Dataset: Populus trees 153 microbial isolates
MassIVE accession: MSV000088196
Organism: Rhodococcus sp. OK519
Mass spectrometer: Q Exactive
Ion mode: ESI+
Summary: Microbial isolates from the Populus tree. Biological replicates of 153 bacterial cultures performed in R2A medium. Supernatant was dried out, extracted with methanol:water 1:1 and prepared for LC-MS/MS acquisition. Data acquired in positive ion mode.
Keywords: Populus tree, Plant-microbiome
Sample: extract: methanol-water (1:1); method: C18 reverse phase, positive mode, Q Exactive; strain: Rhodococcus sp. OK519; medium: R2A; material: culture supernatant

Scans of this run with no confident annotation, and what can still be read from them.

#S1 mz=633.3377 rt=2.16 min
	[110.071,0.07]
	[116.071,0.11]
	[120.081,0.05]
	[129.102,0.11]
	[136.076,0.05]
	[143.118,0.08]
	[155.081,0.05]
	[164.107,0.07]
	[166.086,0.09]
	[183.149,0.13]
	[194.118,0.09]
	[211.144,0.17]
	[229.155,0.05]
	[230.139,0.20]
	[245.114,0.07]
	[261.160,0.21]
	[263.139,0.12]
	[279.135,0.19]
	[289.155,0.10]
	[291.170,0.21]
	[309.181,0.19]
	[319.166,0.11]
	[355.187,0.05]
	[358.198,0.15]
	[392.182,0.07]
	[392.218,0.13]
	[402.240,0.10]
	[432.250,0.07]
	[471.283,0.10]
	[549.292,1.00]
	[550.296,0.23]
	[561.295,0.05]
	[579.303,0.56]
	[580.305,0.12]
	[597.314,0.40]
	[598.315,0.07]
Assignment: Small ions: 164.107 C10H14NO+, 155.081 C7H11N2O2+, 143.118 C7H15N2O+, 136.076 C8H10NO+, 129.102 C6H13N2O+, 120.081 C8H10N+, 116.071 C5H10NO2+, 110.071 C5H8N3+.

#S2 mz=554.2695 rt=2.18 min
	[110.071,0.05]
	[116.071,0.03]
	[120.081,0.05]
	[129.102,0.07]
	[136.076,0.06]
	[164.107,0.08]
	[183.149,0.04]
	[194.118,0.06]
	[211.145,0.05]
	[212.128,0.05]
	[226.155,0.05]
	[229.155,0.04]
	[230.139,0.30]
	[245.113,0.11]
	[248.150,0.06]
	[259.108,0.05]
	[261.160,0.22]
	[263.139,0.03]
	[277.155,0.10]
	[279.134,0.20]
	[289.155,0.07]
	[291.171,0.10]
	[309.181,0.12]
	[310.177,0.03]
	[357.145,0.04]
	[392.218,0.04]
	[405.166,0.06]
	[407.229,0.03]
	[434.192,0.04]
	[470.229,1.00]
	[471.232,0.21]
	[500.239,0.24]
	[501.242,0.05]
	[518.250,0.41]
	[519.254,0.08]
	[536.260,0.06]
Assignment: Neutral losses: 2 H2O to 518.250, 3 H2O to 500.239. Small ions: 164.107 C10H14NO+, 136.076 C8H10NO+, 129.102 C6H13N2O+. Candidate ion formulas, none certain: C26H40N3O10+ (96% of fragment height).

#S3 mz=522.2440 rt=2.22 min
	[110.071,0.08] "C5H8N3+"
	[116.071,0.06] "C5H10NO2+"
	[129.102,0.07] "C6H13N2O+"
	[136.076,0.13] "C8H10NO+"
	[148.061,0.12] "C5H10NO4+"
	[182.064,0.12]
	[183.149,0.38] "C10H19N2O+"
	[184.153,0.07]
	[211.144,0.29] "C11H19N2O2+"
	[212.074,0.12]
	[214.107,0.10] "C10H16NO4+"
	[229.119,0.08] "C10H17N2O4+"
	[229.155,0.17] "C11H21N2O3+"
	[230.085,0.07]
	[230.139,0.06] "C11H20NO4+"
	[232.118,0.14] "C10H18NO5+"
	[233.129,0.13] "C13H17N2O2+"
	[243.134,0.15] "C11H19N2O4+"
	[247.129,0.14] "C10H19N2O5+"
	[248.095,0.11] "C16H12N2O+•"
	[261.124,0.18] "C14H17N2O3+"
	[261.145,0.11] "C11H21N2O5+"
	[262.128,0.08]
	[263.140,0.09] "C14H19N2O3+"
	[276.144,0.09] "C12H22NO6+"
	[279.117,0.06] "C22H15+"
	[279.134,0.08] "C14H19N2O4+"
	[293.113,0.14] "C14H17N2O5+"
	[340.187,0.06] "C16H26N3O5+"
	[358.197,0.13] "C16H28N3O6+"
	[360.193,0.13] "C19H26N3O4+"
	[438.204,0.77] "C24H28N3O5+ (loss of CH8O4)"
	[439.207,0.12]
	[468.215,0.23] "C25H30N3O6+ (loss of 3 H2O)"
	[486.225,1.00] "C25H32N3O7+ (loss of 2 H2O)"
	[487.229,0.17]
Assignment: C25H36N3O9+; most likely C25H35N3O9 as [M+H]+. No structure assigned. A better scan would help confirm this. Estimated probability 0.83.

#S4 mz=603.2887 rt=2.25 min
	[112.076,0.06] "C6H10NO+"
	[129.102,0.02]
	[169.134,0.03]
	[196.097,0.03]
	[197.128,0.04]
	[198.113,0.05] "C10H16NO3+"
	[211.144,0.09] "C11H19N2O2+"
	[214.108,0.03]
	[221.129,0.02]
	[224.092,0.02]
	[232.118,0.08] "C10H18NO5+"
	[239.139,0.09] "C12H19N2O3+"
	[245.114,1.00] "C10H17N2O5+"
	[246.117,0.07]
	[267.171,0.03]
	[295.166,0.24] "C15H23N2O4+"
	[296.169,0.02]
	[313.176,0.04]
	[323.161,0.17] "C16H23N2O5+"
	[331.187,0.05] "C15H27N2O6+"
	[341.171,0.03]
	[344.182,0.03]
	[359.181,0.03]
	[441.235,0.05] "C20H33N4O7+"
	[567.267,0.06] "C26H39N4O10+ (loss of 2 H2O)"
Assignment: Ion formula probably C26H43N4O12+. Estimated probability 0.55.

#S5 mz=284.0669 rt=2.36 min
	[110.071,0.01]
	[114.055,0.01]
	[116.071,0.01]
	[120.081,0.01]
	[121.029,0.01]
	[126.092,0.01]
	[129.066,0.02]
	[132.102,0.22]
	[134.035,0.01]
	[136.051,0.03] "C6H6N3O+"
	[141.066,0.02]
	[141.959,0.01]
	[164.046,0.27] "C7H6N3O2+"
	[165.049,0.01]
	[170.060,0.01]
	[180.041,0.33] "C7H6N3O3+"
	[181.044,0.01]
	[197.129,0.39]
	[198.132,0.01]
	[208.036,0.24] "C8H6N3O4+ (loss of C6H4)"
	[209.039,0.01]
	[210.067,0.01]
	[225.124,0.03]
	[225.160,0.11]
	[238.061,0.02] "C13H8N3O2+ (loss of CH2O2)"
	[240.077,0.02] "C13H10N3O2+ (loss of CO2)"
	[242.186,0.07]
	[243.134,0.23]
	[256.072,0.31] "C13H10N3O3+ (loss of CO)"
	[257.076,0.02]
	[267.113,0.02]
	[267.135,0.01]
	[284.067,1.00] "C14H10N3O4+ precursor"
Assignment: C14H10N3O4+; most likely C14H9N3O4 as [M+H]+. No structure assigned. Estimated probability 0.97.

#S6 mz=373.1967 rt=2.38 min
	[102.055,0.04]
	[110.071,0.07]
	[116.071,0.05] "C5H10NO2+"
	[120.081,0.05] "C8H10N+"
	[129.066,0.09] "C5H9N2O2+"
	[129.102,0.06] "C6H13N2O+"
	[130.050,0.03]
	[132.102,0.91] "C6H14NO2+"
	[136.076,0.04]
	[141.102,0.04] "C7H13N2O+"
	[142.087,0.03]
	[173.129,0.04] "C8H17N2O2+"
	[178.086,0.05] "C10H12NO2+"
	[183.149,0.04]
	[195.077,0.05] "C9H11N2O3+"
	[196.097,0.10] "C10H14NO3+"
	[197.129,0.66] "C10H17N2O2+"
	[201.123,0.04]
	[213.087,0.04]
	[213.124,0.07] "C10H17N2O3+"
	[214.108,0.07] "C10H16NO4+"
	[215.139,0.98] "C10H19N2O3+"
	[224.092,0.15] "C11H14NO4+"
	[225.124,0.15] "C11H17N2O3+"
	[227.139,0.04]
	[229.155,0.16] "C11H21N2O3+"
	[241.155,0.04] "C12H21N2O3+"
	[243.134,0.16] "C11H19N2O4+"
	[245.187,0.06] "C12H25N2O3+"
	[261.145,0.04]
	[307.165,0.04]
	[337.177,0.05] "C17H25N2O5+ (loss of 2 H2O)"
	[355.187,1.00] "C17H27N2O6+ (loss of H2O)"
	[356.161,0.06]
	[356.190,0.12]
	[373.195,0.06] "C17H29N2O7+ precursor"
Assignment: C17H29N2O7+; most likely C17H28N2O7 as [M+H]+. No structure assigned. Class: Carboxylic acids and derivatives. A better scan would help confirm this. Estimated probability 0.87.

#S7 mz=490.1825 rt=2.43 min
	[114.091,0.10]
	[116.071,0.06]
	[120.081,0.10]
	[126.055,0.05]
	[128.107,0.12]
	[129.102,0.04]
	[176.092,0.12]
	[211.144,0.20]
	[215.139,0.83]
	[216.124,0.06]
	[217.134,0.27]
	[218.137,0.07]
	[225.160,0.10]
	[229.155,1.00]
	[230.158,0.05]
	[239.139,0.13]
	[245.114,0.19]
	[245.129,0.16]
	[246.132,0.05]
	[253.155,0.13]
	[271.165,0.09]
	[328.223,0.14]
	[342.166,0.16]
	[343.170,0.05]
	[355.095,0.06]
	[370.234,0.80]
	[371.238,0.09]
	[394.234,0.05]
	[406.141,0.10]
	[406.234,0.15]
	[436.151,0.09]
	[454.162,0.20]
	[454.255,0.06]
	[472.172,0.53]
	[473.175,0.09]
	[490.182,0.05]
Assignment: Neutral losses: H2O to 472.172, 2 H2O to 454.162. Small ions: 128.107 C7H14NO+, 126.055 C6H8NO2+, 120.081 C8H10N+, 116.071 C5H10NO2+, 114.091 C6H12NO+.

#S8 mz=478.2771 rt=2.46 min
	[110.071,0.12] "C5H8N3+"
	[112.076,0.10] "C6H10NO+"
	[114.091,0.25] "C6H12NO+"
	[116.071,0.09] "C5H10NO2+"
	[120.081,0.08] "C8H10N+"
	[129.102,0.10] "C6H13N2O+"
	[130.050,0.05] "C5H8NO3+"
	[132.102,0.06] "C6H14NO2+"
	[136.076,0.09] "C8H10NO+"
	[171.149,0.18] "C9H19N2O+"
	[195.149,0.06] "C11H19N2O+"
	[198.113,0.09] "C10H16NO3+"
	[199.108,0.06] "C9H15N2O3+"
	[199.144,0.21] "C10H19N2O2+"
	[206.129,0.06] "C11H16N3O+"
	[209.093,0.06] "C10H13N2O3+"
	[213.160,1.00] "C11H21N2O2+"
	[214.164,0.05]
	[216.123,0.08] "C10H18NO4+"
	[217.155,0.12] "C10H21N2O3+"
	[223.145,0.11] "C12H19N2O2+"
	[227.103,0.10] "C10H15N2O4+"
	[229.155,0.30] "C11H21N2O3+"
	[241.155,0.62] "C12H21N2O3+"
	[249.160,0.09] "C14H21N2O2+"
	[251.150,0.08]
	[253.155,0.05] "C13H21N2O3+"
	[263.139,0.10]
	[276.143,0.05]
	[277.156,0.06]
	[297.181,0.23] "C15H25N2O4+"
	[358.198,0.17] "C16H28N3O6+"
	[358.234,0.09] "C17H32N3O5+"
	[382.198,0.05] "C18H28N3O6+ (loss of C3H12O3)"
	[389.227,0.09]
	[394.235,0.05] "C20H32N3O5+ (loss of CH8O4)"
Assignment: Ion formula probably C21H40N3O9+. Estimated probability 0.52.

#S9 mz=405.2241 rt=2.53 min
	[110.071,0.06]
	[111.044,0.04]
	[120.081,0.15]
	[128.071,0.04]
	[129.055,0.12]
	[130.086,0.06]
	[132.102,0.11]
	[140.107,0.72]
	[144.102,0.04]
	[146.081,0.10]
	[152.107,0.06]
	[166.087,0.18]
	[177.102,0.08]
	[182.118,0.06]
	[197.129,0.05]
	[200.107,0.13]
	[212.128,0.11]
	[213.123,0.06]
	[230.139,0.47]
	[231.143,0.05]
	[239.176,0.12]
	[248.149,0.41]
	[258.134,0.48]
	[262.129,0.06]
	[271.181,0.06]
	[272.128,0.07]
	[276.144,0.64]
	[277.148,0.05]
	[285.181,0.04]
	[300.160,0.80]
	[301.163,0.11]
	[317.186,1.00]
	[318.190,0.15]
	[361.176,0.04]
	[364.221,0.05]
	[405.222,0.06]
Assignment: Small ions: 152.107 C9H14NO+, 146.081 C6H12NO3+, 140.107 C8H14NO+, 132.102 C6H14NO2+, 130.086 C6H12NO2+, 129.055 C6H9O3+, 120.081 C8H10N+, 110.071 C5H8N3+.

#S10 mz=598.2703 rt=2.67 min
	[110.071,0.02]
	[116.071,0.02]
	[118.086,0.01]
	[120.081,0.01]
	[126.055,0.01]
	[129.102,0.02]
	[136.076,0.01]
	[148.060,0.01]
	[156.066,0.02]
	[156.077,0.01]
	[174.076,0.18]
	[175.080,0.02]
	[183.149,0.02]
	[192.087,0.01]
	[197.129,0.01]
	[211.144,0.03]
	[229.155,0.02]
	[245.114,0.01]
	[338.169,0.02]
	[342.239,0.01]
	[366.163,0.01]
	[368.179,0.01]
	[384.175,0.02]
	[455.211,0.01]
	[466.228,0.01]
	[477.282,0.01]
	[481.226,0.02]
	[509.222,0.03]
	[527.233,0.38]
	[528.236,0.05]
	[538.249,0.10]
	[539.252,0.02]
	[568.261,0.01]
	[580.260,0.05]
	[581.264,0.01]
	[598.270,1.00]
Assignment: Neutral losses: H2O to 580.260, C2H4O2 to 538.249. Small ions: 174.076 C7H12NO4+, 129.102 C6H13N2O+, 110.071 C5H8N3+. Candidate ion formulas, none certain: C30H40N5O6S+ (91% of fragment height).

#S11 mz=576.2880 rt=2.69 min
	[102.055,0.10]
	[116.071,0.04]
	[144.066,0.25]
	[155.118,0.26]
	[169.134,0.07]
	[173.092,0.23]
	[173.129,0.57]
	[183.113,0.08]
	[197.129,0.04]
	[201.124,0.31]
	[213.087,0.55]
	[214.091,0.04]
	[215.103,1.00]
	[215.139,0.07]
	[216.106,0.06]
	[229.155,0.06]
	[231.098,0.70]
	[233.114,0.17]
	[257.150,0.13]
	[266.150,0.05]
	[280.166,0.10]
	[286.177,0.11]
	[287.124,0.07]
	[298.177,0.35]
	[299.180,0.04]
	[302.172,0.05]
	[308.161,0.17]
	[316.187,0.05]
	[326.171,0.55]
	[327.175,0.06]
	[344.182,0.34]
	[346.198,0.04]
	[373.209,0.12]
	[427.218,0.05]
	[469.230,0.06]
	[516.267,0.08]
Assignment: Neutral losses: C8H13NO5 to 373.209. Small ions: 173.129 C8H17N2O2+, 173.092 C7H13N2O3+, 169.134 C9H17N2O+, 155.118 C8H15N2O+, 144.066 C6H10NO3+, 102.055 C4H8NO2+. Candidate ion formulas, none certain: C24H42N5O11+ (100% of fragment height).

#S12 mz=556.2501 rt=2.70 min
	[102.055,0.09] "C4H8NO2+"
	[110.071,0.06] "C5H8N3+"
	[120.081,0.38] "C8H10N+"
	[126.055,0.07] "C6H8NO2+"
	[144.066,0.10] "C6H10NO3+"
	[166.086,1.00] "C9H12NO2+"
	[167.090,0.06]
	[182.064,0.06]
	[183.113,0.15] "C9H15N2O2+"
	[198.113,0.07] "C10H16NO3+"
	[201.124,0.35] "C9H17N2O3+"
	[207.113,0.32] "C11H15N2O2+"
	[211.108,0.08] "C10H15N2O3+"
	[217.134,0.12] "C13H17N2O+"
	[225.124,0.62] "C11H17N2O3+"
	[227.103,0.15] "C10H15N2O4+"
	[229.119,0.16] "C10H17N2O4+"
	[229.155,0.06] "C11H21N2O3+"
	[235.108,0.24] "C12H15N2O3+"
	[243.134,0.71] "C11H19N2O4+"
	[244.138,0.06]
	[245.114,0.11] "C10H17N2O5+"
	[253.119,0.17] "C12H17N2O4+"
	[263.139,0.07] "C14H19N2O3+"
	[265.155,0.11] "C14H21N2O3+"
	[271.129,0.26] "C12H19N2O5+"
	[279.134,0.26] "C14H19N2O4+"
	[291.134,0.06] "C15H19N2O4+"
	[293.113,0.06] "C14H17N2O5+"
	[307.129,0.13] "C15H19N2O5+"
	[309.145,0.11] "C15H21N2O5+"
	[319.130,0.07] "C16H19N2O5+"
	[327.155,0.32] "C15H23N2O6+"
	[408.177,0.11] "C19H26N3O7+"
	[472.191,0.12]
	[520.210,0.06]
Assignment: C25H38N3O11+; most likely C25H37N3O11 as [M+H]+. No structure assigned. Estimated probability 0.82.

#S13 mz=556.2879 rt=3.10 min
	[120.081,0.05] "C8H10N+"
	[136.076,0.28] "C8H10NO+"
	[150.055,0.04]
	[178.086,0.50] "C10H12NO2+"
	[179.090,0.04]
	[180.066,0.03]
	[198.113,0.06] "C10H16NO3+"
	[201.124,0.05] "C9H17N2O3+"
	[229.155,0.04] "C11H21N2O3+"
	[231.150,0.03]
	[231.171,0.11] "C11H23N2O3+"
	[235.144,0.40] "C13H19N2O2+"
	[236.148,0.03]
	[243.134,0.06] "C11H19N2O4+"
	[249.160,0.02]
	[259.144,0.08] "C15H19N2O2+"
	[262.108,0.07] "C14H16NO4+"
	[263.139,0.20] "C14H19N2O3+"
	[277.155,1.00] "C15H21N2O3+"
	[278.158,0.09]
	[280.118,0.03]
	[287.139,0.09] "C16H19N2O3+"
	[298.129,0.04]
	[305.150,0.30] "C16H21N2O4+"
	[306.154,0.03]
	[313.155,0.13]
	[314.158,0.03]
	[326.208,0.04] "C16H28N3O4+"
	[327.211,0.06] "C25H27+"
	[341.114,0.03]
	[341.150,0.04]
	[343.166,0.05]
	[361.176,0.21] "C19H25N2O5+"
	[436.245,0.03]
	[472.209,0.03]
	[472.245,0.04]
Assignment: Ion formula probably C26H42N3O10+. This spectrum alone may not be enough to confirm it. Estimated probability 0.54.

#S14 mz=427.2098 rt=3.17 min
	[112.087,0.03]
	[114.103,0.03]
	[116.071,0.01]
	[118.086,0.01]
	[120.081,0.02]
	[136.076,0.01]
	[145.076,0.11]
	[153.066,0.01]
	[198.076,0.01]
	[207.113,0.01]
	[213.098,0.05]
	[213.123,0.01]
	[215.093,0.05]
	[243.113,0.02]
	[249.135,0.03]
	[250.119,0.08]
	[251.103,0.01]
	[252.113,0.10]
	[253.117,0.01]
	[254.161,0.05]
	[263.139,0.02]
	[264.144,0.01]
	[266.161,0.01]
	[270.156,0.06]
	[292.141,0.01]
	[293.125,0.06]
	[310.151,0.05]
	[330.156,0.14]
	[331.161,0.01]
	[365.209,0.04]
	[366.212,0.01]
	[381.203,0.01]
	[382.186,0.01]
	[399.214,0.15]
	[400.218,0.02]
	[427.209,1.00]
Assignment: Neutral losses: CO to 399.214. Small ions: 153.066 C7H9N2O2+, 145.076 C9H9N2+, 136.076 C8H10NO+, 120.081 C8H10N+, 118.086 C5H12NO2+, 116.071 C5H10NO2+, 114.103 C5H12N3+, 112.087 C5H10N3+. Candidate ion formulas, none certain: C21H27N6O4+ (97% of fragment height).

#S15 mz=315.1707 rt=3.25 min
	[110.097,0.02] "C7H12N+"
	[120.081,0.01] "C8H10N+"
	[170.096,0.01] "C12H12N+"
	[172.120,0.01]
	[195.186,0.02]
	[197.201,0.01]
	[198.091,0.12] "C13H12NO+"
	[199.095,0.01]
	[200.116,0.01]
	[203.082,0.01]
	[223.181,0.01]
	[241.191,0.03]
	[269.165,0.09] "C17H21N2O+ (loss of CH2O2)"
	[269.186,0.16]
	[270.169,0.01]
	[270.190,0.01]
	[286.144,0.01] "C17H20NO3+ (loss of CH3N)"
	[287.197,0.01]
	[297.161,0.01]
	[315.171,1.00] "C18H23N2O3+ precursor"
Assignment: Ion formula probably C18H23N2O3+. Estimated probability 0.75.

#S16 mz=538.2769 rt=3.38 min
	[120.081,0.04] "C8H10N+"
	[162.092,0.23] "C10H12NO+"
	[217.134,0.04]
	[229.155,1.00] "C11H21N2O3+"
	[230.159,0.07]
	[245.129,0.06] "C14H17N2O2+"
	[259.144,0.23] "C15H19N2O2+"
	[263.139,0.10] "C14H19N2O3+"
	[264.123,0.03]
	[287.139,0.21] "C16H19N2O3+"
	[295.145,0.04] "C18H19N2O2+"
	[303.158,0.03]
	[343.165,0.03]
	[376.224,0.09] "C20H30N3O4+"
	[418.234,0.40] "C22H32N3O5+"
	[419.237,0.07]
	[442.234,0.02]
	[454.234,0.08] "C25H32N3O5+ (loss of CH8O4)"
	[484.245,0.02]
	[502.257,0.03]
Assignment: Ion formula probably C26H40N3O9+. This spectrum alone may not be enough to confirm it. Estimated probability 0.51.
